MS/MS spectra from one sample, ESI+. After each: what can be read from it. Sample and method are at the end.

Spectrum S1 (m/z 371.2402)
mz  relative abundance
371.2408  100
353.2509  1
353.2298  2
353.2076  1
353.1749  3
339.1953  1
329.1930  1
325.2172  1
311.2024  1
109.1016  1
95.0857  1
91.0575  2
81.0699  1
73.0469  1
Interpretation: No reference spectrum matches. Formula: undetermined. Losses from the precursor: H2O to 353.2298, C3H6 to 329.1930. Fragments with one fitting formula: 109.1016 C8H13+, 95.0857 C7H11+, 81.0699 C6H9+. RT = 18.2 min

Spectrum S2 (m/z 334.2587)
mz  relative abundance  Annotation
316.2256  100
316.1963  96
299.1663  34
288.2045  55
271.1698  58
270.1942  48
197.1903  41  C13H25O+
194.1155  42
147.1171  36  C11H15+
119.0858  33  C9H11+
109.1015  40  C8H13+
108.0893  33
95.0856  40  C7H11+
83.0857  34  C6H11+
Interpretation: Tentative composition C17H36NO5+. Confidence 0.59. RT = 18.1 min

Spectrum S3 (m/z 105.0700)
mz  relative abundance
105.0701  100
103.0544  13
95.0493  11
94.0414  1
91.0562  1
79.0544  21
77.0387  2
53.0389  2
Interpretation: Composition C8H9+; not identified further. RT = 18.1 min

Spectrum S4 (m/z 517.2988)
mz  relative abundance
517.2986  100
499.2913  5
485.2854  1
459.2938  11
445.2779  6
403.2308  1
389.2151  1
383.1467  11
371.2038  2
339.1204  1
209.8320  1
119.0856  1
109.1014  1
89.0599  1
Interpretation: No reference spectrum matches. Formula: undetermined. Fragments with one fitting formula: 119.0856 C9H11+, 109.1014 C8H13+, 89.0599 C4H9O2+. RT = 18.2 min

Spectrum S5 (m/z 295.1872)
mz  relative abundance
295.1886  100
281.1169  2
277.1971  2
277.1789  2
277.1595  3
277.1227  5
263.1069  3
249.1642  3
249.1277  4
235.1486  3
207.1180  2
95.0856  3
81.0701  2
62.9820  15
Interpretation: Tentative composition C15H28NaO4+. This ion alone may not settle the call. RT = 18.2 min

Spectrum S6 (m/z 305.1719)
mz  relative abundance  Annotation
305.1730  100  C16H26NaO4+ (precursor)
287.2005  6
287.1636  5
273.1465  6  C15H22NaO3+
259.2059  3
259.1692  2
149.1324  2  C11H17+
135.1168  3  C10H15+
123.1171  2  C9H15+
121.1014  3  C9H13+
109.1014  3  C8H13+
107.0857  4  C8H11+
95.0857  4  C7H11+
81.0701  3  C6H9+
Interpretation: Tentative composition C16H26NaO4+. Confidence 0.59. RT = 18.1 min

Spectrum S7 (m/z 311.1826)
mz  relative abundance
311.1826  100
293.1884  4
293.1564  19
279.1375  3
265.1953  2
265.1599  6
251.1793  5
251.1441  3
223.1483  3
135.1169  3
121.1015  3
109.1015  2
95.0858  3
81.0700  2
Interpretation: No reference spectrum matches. Formula: undetermined. Fragments with one fitting formula: 135.1169 C10H15+, 121.1015 C9H13+, 109.1015 C8H13+, 95.0858 C7H11+, 81.0700 C6H9+. RT = 18.2 min

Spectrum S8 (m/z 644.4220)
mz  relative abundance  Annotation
175.1332  3
131.0705  100  C6H11O3+
117.0912  9  C6H13O2+
115.0756  2
103.0755  17  C5H11O2+
59.0494  70  C3H7O+
57.0338  2
Interpretation: C30H62NO13+; most likely C30H58O13 as [M+NH4]+. No structure assigned. Confidence 0.89. RT = 18.1 min

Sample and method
Instrument: Q Exactive HF
Sample metadata: method: LC-HRMS Q Exactive HF, positive mode; material: river surface water; extract: solid-phase extraction (HLB disk), acetonitrile/water 10:90; setting: river, Luxembourg monitoring
Data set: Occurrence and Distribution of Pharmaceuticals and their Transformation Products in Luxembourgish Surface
